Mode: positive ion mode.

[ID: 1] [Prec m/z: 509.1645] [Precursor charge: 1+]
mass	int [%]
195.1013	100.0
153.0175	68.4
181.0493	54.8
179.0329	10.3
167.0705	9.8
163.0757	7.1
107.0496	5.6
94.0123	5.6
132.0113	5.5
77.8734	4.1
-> Ion formula probably C24H29O12+. It comes off at 501 s.
Fragment ions: 195.1013 C11H15O3+ | 181.0493 C9H9O4+ | 179.0329 C9H7O4+ | 167.0705 C9H11O3+ | 163.0757 C10H11O2+ | 153.0175 C7H5O4+ | 107.0496 C7H7O+

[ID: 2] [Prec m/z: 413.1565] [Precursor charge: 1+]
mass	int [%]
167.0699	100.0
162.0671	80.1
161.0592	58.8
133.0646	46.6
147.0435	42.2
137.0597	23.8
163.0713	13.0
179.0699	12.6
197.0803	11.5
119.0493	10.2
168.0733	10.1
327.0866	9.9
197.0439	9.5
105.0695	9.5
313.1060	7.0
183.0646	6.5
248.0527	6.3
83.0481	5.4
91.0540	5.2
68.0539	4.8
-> Low-mass fragments fit 105.0695 C8H9+, 91.0540 C7H7+. No confident formula. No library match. It comes off at 534 s.

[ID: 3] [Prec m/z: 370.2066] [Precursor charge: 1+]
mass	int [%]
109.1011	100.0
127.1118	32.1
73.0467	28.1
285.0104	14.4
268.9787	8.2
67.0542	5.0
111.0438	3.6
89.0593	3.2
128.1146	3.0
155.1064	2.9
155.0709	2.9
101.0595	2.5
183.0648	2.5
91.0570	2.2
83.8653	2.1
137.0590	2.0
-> Low-mass fragments fit 127.1118 C8H15O+, 109.1011 C8H13+, 67.0542 C5H7+. Formula candidates: C15H32NO9+, score 0.23. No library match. It comes off at 502 s.

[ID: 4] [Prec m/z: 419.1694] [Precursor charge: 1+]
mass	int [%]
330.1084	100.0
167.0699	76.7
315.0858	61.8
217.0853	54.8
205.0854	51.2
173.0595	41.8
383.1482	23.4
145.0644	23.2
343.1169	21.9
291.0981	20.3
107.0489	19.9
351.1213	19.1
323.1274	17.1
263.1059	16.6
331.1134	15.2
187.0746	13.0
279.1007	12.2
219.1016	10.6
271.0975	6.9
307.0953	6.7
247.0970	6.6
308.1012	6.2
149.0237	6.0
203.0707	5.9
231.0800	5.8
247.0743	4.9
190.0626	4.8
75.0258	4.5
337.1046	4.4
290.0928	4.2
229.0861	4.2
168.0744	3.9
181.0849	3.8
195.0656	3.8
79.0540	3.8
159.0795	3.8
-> [M+H]+ of C22H26O8; best candidate, uncertain: syringaresinol, COc1cc(C2OCC3C(c4cc(OC)c(O)c(OC)c4)OCC23)cc(OC)c1O. It comes off at 493 s.
Fragment ions: 383.1482 C22H23O6+ (loss of 2 H2O) | 351.1213 C21H19O5+ (loss of CH8O3) | 343.1169 C19H19O6+ (loss of C3H8O2) | 337.1046 C20H17O5+ (loss of C2H10O3) | 330.1084 C18H18O6+• | 323.1274 C20H19O4+ (loss of C2H8O4) | 315.0858 C17H15O6+ | 307.0953 C19H15O4+ | 271.0975 C16H15O4+ | 247.0970 C14H15O4+ | 229.0861 C14H13O3+ | 219.1016 C13H15O3+ | 217.0853 C13H13O3+ | 205.0854 C12H13O3+ | 203.0707 C12H11O3+ | 187.0746 C12H11O2+ | 173.0595 C11H9O2+ | 167.0699 C9H11O3+ | 149.0237 C8H5O3+ | 145.0644 C10H9O+ | 107.0489 C7H7O+
Chance of each structure for C22H26O8 [M+H]+: syringaresinol, COc1cc(C2OCC3C(c4cc(OC)c(O)c(OC)c4)OCC23)cc(OC)c1O: 65% | other: 35%

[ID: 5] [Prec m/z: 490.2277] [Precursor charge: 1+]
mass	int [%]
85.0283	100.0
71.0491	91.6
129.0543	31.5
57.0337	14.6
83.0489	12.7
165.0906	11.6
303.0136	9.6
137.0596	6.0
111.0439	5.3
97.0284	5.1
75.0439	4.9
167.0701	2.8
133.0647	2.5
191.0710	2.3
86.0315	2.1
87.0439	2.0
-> [M+NH4]+ of C22H32O11; a weak lead is Eugenol rutinoside, C=CCc1ccc(OC2OC(COC3OC(C)C(O)C(O)C3O)C(O)C(O)C2O)c(OC)c1 or something close to it. It comes off at 536 s.
Fragment ions: 165.0906 C10H13O2+ | 137.0596 C8H9O2+ | 129.0543 C6H9O3+ | 111.0439 C6H7O2+ | 97.0284 C5H5O2+ | 85.0283 C4H5O2+ | 83.0489 C5H7O+ | 75.0439 C3H7O2+ | 71.0491 C4H7O+ | 57.0337 C3H5O+
Chance of each structure for C22H32O11 [M+NH4]+: Eugenol rutinoside, C=CCc1ccc(OC2OC(COC3OC(C)C(O)C(O)C3O)C(O)C(O)C2O)c(OC)c1: 35% | other: 65%

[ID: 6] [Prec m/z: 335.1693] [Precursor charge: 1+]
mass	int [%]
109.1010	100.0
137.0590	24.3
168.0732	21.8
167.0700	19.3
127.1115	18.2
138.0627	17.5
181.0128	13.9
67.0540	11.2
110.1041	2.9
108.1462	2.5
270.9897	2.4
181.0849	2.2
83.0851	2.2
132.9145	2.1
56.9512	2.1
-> Formula candidates: C15H27O8+, score 0.68. Top candidate: [M+H]+ of C15H26O8. Assuming C15H27O8+: peaks explained: 181.0128 C8H5O5+, 167.0700 C9H11O3+, 137.0590 C8H9O2+, 127.1115 C8H15O+, 109.1010 C8H13+, 67.0540 C5H7+. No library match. It comes off at 528 s.

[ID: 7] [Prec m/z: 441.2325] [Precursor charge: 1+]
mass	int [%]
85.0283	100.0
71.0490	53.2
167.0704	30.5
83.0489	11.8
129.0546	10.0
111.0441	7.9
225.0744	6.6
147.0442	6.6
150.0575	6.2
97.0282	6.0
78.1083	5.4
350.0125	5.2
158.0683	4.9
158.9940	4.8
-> Ion C19H37O11+, likely [M+H]+ of C19H36O11; structure open. Class: Fatty Acyls. It comes off at 501 s.
Fragment ions: 225.0744 C11H13O5+ | 167.0704 C9H11O3+ | 147.0442 C9H7O2+ | 129.0546 C6H9O3+ | 111.0441 C6H7O2+ | 97.0282 C5H5O2+ | 85.0283 C4H5O2+ | 83.0489 C5H7O+ | 71.0490 C4H7O+

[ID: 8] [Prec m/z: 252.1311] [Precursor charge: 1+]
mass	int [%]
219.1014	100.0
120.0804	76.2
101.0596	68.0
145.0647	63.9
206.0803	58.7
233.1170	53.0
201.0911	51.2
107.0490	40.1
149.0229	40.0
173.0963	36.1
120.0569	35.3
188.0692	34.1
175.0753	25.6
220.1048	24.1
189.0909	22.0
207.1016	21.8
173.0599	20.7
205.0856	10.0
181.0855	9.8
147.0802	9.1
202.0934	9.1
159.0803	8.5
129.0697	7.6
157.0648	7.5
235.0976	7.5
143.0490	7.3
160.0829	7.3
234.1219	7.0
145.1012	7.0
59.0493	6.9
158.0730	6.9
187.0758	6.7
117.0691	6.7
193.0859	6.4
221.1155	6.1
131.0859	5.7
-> Low-mass fragments fit 59.0493 C3H7O+. No confident formula. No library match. It comes off at 508 s.

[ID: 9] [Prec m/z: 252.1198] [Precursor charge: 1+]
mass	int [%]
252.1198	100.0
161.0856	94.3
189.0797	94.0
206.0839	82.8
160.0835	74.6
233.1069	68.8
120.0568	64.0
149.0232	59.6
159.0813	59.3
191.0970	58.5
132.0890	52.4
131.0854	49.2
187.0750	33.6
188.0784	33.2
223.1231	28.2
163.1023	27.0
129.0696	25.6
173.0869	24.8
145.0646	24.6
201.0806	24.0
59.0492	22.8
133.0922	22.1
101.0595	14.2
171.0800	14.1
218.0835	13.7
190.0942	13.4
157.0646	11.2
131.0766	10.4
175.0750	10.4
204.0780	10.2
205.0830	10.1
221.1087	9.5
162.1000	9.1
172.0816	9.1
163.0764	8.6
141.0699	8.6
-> Low-mass fragments fit 59.0492 C3H7O+. No confident formula. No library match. It comes off at 518 s.

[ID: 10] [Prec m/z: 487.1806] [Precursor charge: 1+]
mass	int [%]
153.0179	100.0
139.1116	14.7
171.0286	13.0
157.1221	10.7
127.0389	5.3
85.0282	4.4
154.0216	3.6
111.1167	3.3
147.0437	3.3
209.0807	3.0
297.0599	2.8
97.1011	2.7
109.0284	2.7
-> Ion formula probably C22H31O12+. It comes off at 511 s.
Fragment ions: 171.0286 C7H7O5+ | 157.1221 C9H17O2+ | 153.0179 C7H5O4+ | 139.1116 C9H15O+ | 127.0389 C6H7O3+ | 85.0282 C4H5O2+

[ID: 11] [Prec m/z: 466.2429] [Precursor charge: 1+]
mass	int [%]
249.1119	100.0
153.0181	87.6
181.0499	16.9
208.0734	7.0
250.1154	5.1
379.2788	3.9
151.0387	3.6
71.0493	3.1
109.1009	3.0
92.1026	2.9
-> Formula candidates: C24H36NO8+, score 0.71. Top candidate: [M+NH4]+ of C24H32O8. Assuming C24H36NO8+: fragments: 249.1119 C14H17O4+, 181.0499 C9H9O4+, 153.0181 C7H5O4+. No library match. It comes off at 516 s.

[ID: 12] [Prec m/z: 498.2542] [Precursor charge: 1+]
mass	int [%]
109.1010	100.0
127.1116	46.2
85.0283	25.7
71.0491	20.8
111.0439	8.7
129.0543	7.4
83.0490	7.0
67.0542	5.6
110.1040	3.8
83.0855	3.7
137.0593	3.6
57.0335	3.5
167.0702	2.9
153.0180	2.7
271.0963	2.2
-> Ion formula probably C21H40NO12+. It comes off at 528 s.
Fragment ions: 129.0543 C6H9O3+ | 127.1116 C8H15O+ | 111.0439 C6H7O2+ | 109.1010 C8H13+ | 85.0283 C4H5O2+ | 83.0490 C5H7O+ | 71.0491 C4H7O+ | 67.0542 C5H7+

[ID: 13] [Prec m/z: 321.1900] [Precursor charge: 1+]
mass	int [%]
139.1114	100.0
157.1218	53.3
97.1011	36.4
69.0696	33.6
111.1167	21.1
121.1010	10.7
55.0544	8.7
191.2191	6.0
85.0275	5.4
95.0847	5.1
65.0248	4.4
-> Ion C15H29O7+, likely [M+H]+ of C15H28O7; structure open. It comes off at 513 s.
Fragment ions: 157.1218 C9H17O2+ | 139.1114 C9H15O+ | 121.1010 C9H13+ | 111.1167 C8H15+ | 97.1011 C7H13+ | 95.0847 C7H11+ | 85.0275 C4H5O2+ | 69.0696 C5H9+ | 55.0544 C4H7+

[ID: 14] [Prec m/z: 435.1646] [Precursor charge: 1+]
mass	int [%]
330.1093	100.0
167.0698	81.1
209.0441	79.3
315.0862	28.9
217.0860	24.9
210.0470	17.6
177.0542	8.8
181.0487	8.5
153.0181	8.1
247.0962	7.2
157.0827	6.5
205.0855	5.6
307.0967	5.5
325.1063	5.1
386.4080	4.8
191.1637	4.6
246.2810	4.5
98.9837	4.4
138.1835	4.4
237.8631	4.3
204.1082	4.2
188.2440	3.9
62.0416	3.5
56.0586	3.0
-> Formula candidates: C22H27O9+, score 0.86. Top candidate: [M+H]+ of C22H26O9. Assuming C22H27O9+: fragments: 325.1063 C19H17O5+, 315.0862 C17H15O6+, 307.0967 C19H15O4+, 247.0962 C14H15O4+, 217.0860 C13H13O3+, 209.0441 C10H9O5+, 205.0855 C12H13O3+, 181.0487 C9H9O4+, 177.0542 C10H9O3+, 167.0698 C9H11O3+, 153.0181 C7H5O4+. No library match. It comes off at 478 s.

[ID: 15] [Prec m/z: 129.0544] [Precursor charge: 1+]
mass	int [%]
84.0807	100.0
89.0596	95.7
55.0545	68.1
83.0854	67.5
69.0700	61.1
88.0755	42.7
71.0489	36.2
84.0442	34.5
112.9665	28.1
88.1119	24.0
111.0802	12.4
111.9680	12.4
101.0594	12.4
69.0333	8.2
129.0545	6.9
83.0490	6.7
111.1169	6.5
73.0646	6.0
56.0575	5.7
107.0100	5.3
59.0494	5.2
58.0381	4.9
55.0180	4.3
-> Losses from the precursor: CO to 101.0594, C2H2O3 to 55.0545. Low-mass fragments fit 89.0596 C4H9O2+, 84.0442 C4H6NO+, 69.0700 C5H9+, 59.0494 C3H7O+, 55.0545 C4H7+. Often a marker: 89.0596 (polyethylene glycol unit), 84.0442 (glutamate or glutamine fragment); isomers are possible. No confident formula. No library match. It comes off at 514 s.

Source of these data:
Organisms in the study include: Bacteria, Fungi
MS platform: Q Exactive Plus
Study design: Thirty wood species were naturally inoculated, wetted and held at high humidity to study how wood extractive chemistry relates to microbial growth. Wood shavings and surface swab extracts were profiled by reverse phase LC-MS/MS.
Material: wood shavings extract
Extract: 50% methanol soak
Method: reverse phase LC-MS/MS, Q Exactive Plus
Dataset: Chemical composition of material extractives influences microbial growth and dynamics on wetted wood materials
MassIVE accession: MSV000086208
